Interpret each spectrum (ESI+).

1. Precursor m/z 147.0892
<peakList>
<pt mz="132.069" intensity="100"/>
<pt mz="147.092" intensity="55" assignment="precursor"/>
<pt mz="131.061" intensity="52"/>
<pt mz="119.060" intensity="13" assignment="C7H7N2+ (C2H4 lost)"/>
<pt mz="133.071" intensity="10"/>
<pt mz="104.048" intensity="3"/>
</peakList>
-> Tentative composition C9H11N2+. A better scan would help confirm this. RT = 0.8 min.
Candidates for C9H10N2 [M+H]+, with the chance of each: 2-Ethylbenzimidazole, CCc1nc2ccccc2[nH]1, p=0.34; something else, p=0.66

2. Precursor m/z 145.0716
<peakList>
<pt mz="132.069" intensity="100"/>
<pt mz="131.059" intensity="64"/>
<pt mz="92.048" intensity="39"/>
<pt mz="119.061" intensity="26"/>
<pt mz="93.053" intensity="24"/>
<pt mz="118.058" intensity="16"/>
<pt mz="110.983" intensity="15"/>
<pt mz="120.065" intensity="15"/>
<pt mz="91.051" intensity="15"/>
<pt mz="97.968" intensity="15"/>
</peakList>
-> No confident formula. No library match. RT = 1.2 min

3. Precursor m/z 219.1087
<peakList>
<pt mz="173.109" intensity="100" assignment="C11H13N2+ (CH2O2 lost)"/>
<pt mz="201.104" intensity="46" assignment="C12H13N2O+ (H2O lost)"/>
<pt mz="132.069" intensity="42"/>
<pt mz="131.061" intensity="22"/>
<pt mz="145.077" intensity="14" assignment="C9H9N2+ (C3H6O2 lost)"/>
<pt mz="174.111" intensity="9"/>
<pt mz="158.084" intensity="8"/>
<pt mz="159.092" intensity="6" assignment="C10H11N2+ (C2H4O2 lost)"/>
<pt mz="133.071" intensity="4"/>
<pt mz="202.107" intensity="4"/>
</peakList>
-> Likely formula C12H14N2O2 ([M+H]+, ion C12H15N2O2+). RT = 1.5 min.
Candidates for C12H14N2O2 [M+H]+, with the chance of each: 5-(1H-benzimidazol-2-yl)pentanoic acid, O=C(O)CCCCc1nc2ccccc2[nH]1, p=0.06; 3-(1H-benzimidazol-2-yl)-2,2-dimethylpropanoic acid, CC(C)(Cc1nc2ccccc2[nH]1)C(=O)O, p=0.05; something else, p=0.89

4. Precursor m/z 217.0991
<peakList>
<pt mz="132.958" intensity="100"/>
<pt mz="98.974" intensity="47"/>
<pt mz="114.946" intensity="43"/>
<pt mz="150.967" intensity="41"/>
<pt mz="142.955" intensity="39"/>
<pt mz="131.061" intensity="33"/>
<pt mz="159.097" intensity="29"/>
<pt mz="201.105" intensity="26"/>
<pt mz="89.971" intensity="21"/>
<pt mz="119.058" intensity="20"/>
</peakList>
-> No confident formula. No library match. RT = 0.8 min

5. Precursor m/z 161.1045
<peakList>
<pt mz="145.077" intensity="100" assignment="C9H9N2+ (CH4 lost)"/>
<pt mz="146.084" intensity="49"/>
<pt mz="161.108" intensity="39" assignment="precursor"/>
<pt mz="119.060" intensity="14" assignment="C7H7N2+ (C3H6 lost)"/>
<pt mz="147.086" intensity="5"/>
</peakList>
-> Likely formula C10H12N2 ([M+H]+, ion C10H13N2+). RT = 1.2 min

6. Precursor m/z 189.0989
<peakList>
<pt mz="131.061" intensity="100"/>
<pt mz="132.068" intensity="57"/>
<pt mz="145.076" intensity="54" assignment="C9H9N2+ (C2H4O lost)"/>
<pt mz="146.082" intensity="10"/>
<pt mz="119.060" intensity="10" assignment="C7H7N2+ (C4H6O lost)"/>
<pt mz="104.048" intensity="7" assignment="C7H6N+ (C4H7NO lost)"/>
<pt mz="156.068" intensity="7"/>
<pt mz="171.092" intensity="6" assignment="C11H11N2+ (H2O lost)"/>
<pt mz="173.107" intensity="5"/>
<pt mz="133.071" intensity="5"/>
</peakList>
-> Tentative composition C11H13N2O+. A better scan would help confirm this. RT = 0.9 min.
Candidates for C11H12N2O [M+H]+, with the chance of each: 4-(1H-benzimidazol-2-yl)butan-2-one, CC(=O)CCc1nc2ccccc2[nH]1, p=0.38; something else, p=0.62

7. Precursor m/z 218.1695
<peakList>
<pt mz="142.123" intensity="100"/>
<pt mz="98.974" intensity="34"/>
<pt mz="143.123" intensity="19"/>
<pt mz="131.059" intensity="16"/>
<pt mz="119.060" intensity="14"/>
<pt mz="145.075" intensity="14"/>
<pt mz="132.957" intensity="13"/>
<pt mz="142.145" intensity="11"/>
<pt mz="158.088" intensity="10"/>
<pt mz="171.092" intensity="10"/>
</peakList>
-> No confident formula. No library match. RT = 1.4 min

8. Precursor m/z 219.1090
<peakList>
<pt mz="173.109" intensity="100" assignment="C11H13N2+ (CH2O2 lost)"/>
<pt mz="201.104" intensity="48" assignment="C12H13N2O+ (H2O lost)"/>
<pt mz="132.069" intensity="45"/>
<pt mz="131.061" intensity="30"/>
<pt mz="145.077" intensity="15" assignment="C9H9N2+ (C3H6O2 lost)"/>
<pt mz="158.084" intensity="10"/>
<pt mz="174.111" intensity="9"/>
<pt mz="159.092" intensity="7" assignment="C10H11N2+ (C2H4O2 lost)"/>
<pt mz="202.106" intensity="6"/>
<pt mz="133.072" intensity="4"/>
</peakList>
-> Likely formula C12H14N2O2 ([M+H]+, ion C12H15N2O2+). RT = 1.6 min.
Candidates for C12H14N2O2 [M+H]+, with the chance of each: 5-(1H-benzimidazol-2-yl)pentanoic acid, O=C(O)CCCCc1nc2ccccc2[nH]1, p=0.06; 3-(1H-benzimidazol-2-yl)-2,2-dimethylpropanoic acid, CC(C)(Cc1nc2ccccc2[nH]1)C(=O)O, p=0.05; something else, p=0.89

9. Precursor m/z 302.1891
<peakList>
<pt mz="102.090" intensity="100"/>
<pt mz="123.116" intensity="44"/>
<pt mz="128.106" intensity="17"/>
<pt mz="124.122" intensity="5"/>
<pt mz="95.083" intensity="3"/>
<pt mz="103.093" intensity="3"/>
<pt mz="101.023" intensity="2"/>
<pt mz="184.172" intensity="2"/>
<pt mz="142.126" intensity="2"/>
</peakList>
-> Tentative formulas, best first: C14H28N3O2S+ (64% of fragment height). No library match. RT = 0.8 min

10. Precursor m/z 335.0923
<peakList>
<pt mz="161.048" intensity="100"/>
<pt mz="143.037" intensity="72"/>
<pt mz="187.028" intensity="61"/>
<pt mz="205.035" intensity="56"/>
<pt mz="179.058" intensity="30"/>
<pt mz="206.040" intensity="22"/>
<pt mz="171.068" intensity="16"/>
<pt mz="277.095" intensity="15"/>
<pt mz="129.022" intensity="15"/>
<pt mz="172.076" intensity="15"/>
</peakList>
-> No confident formula. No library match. RT = 1.1 min

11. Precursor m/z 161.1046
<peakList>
<pt mz="145.077" intensity="100" assignment="C9H9N2+ (CH4 lost)"/>
<pt mz="146.084" intensity="49"/>
<pt mz="161.108" intensity="33" assignment="precursor"/>
<pt mz="119.060" intensity="12" assignment="C7H7N2+ (C3H6 lost)"/>
<pt mz="147.086" intensity="4"/>
<pt mz="118.052" intensity="2"/>
</peakList>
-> Likely formula C10H12N2 ([M+H]+, ion C10H13N2+). RT = 1.2 min

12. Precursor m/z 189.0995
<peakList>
<pt mz="131.061" intensity="100"/>
<pt mz="132.068" intensity="68"/>
<pt mz="145.077" intensity="49" assignment="C9H9N2+ (C2H4O lost)"/>
<pt mz="146.082" intensity="11"/>
<pt mz="156.068" intensity="10"/>
<pt mz="171.092" intensity="9" assignment="C11H11N2+ (H2O lost)"/>
<pt mz="119.060" intensity="9" assignment="C7H7N2+ (C4H6O lost)"/>
<pt mz="104.049" intensity="8" assignment="C7H6N+ (C4H7NO lost)"/>
<pt mz="133.071" intensity="5"/>
<pt mz="173.108" intensity="3"/>
</peakList>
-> Likely formula C11H12N2O ([M+H]+, ion C11H13N2O+). A better scan would help confirm this. RT = 0.9 min.
Candidates for C11H12N2O [M+H]+, with the chance of each: 4-(1H-benzimidazol-2-yl)butan-2-one, CC(=O)CCc1nc2ccccc2[nH]1, p=0.43; something else, p=0.57

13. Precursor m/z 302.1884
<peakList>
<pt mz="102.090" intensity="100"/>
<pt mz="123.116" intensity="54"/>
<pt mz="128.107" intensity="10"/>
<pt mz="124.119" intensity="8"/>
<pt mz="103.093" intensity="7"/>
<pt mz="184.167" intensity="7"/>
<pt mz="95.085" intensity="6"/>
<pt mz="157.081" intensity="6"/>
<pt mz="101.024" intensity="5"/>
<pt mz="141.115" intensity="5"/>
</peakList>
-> Tentative formulas, best first: C15H29NO3P+ (62% of fragment height); C14H28N3O2S+ (59% of fragment height). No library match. RT = 0.8 min

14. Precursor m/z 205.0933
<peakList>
<pt mz="159.093" intensity="100" assignment="C10H11N2+ (CH2O2 lost)"/>
<pt mz="187.088" intensity="36" assignment="C11H11N2O+ (H2O lost)"/>
<pt mz="132.068" intensity="33"/>
<pt mz="131.060" intensity="22"/>
<pt mz="160.096" intensity="12"/>
<pt mz="133.073" intensity="4"/>
<pt mz="188.090" intensity="3"/>
<pt mz="145.076" intensity="3"/>
<pt mz="119.060" intensity="3"/>
</peakList>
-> Likely formula C11H12N2O2 ([M+H]+, ion C11H13N2O2+). RT = 1.0 min.
Candidates for C11H12N2O2 [M+H]+, with the chance of each: 4-(1H-benzimidazol-2-yl)butanoic acid, O=C(O)CCCc1nc2ccccc2[nH]1, p=0.24; 4-(1H-pyrrolo[3,2-c]pyridin-4-yl)butanoic acid, O=C(O)CCCc1nccc2[nH]ccc12, p=0.04; something else, p=0.72

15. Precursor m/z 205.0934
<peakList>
<pt mz="159.092" intensity="100" assignment="C10H11N2+ (CH2O2 lost)"/>
<pt mz="187.088" intensity="48" assignment="C11H11N2O+ (H2O lost)"/>
<pt mz="132.068" intensity="31"/>
<pt mz="131.060" intensity="21"/>
<pt mz="160.095" intensity="11"/>
<pt mz="188.090" intensity="5"/>
<pt mz="133.073" intensity="3"/>
<pt mz="145.076" intensity="3"/>
<pt mz="119.059" intensity="3"/>
</peakList>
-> Likely formula C11H12N2O2 ([M+H]+, ion C11H13N2O2+). RT = 1.0 min.
Candidates for C11H12N2O2 [M+H]+, with the chance of each: 4-(1H-benzimidazol-2-yl)butanoic acid, O=C(O)CCCc1nc2ccccc2[nH]1, p=0.24; 4-(1H-pyrrolo[3,2-c]pyridin-4-yl)butanoic acid, O=C(O)CCCc1nccc2[nH]ccc12, p=0.04; something else, p=0.72

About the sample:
Mass spectrometer: impact
Study design: Marine sea surface water and sea spray aerosol samples were collected over a period of weeks in a mesocosm-type study (CAICE). Surface water was extracted on C18 or carbon (CARB) solid-phase filters and compared with aerosol samples by LC-MS.
Sample: material: sea spray aerosol; extract: aerosol headspace collection; method: injection 10 uL
Dataset: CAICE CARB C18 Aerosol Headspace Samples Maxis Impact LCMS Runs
Keywords: CAICE
MassIVE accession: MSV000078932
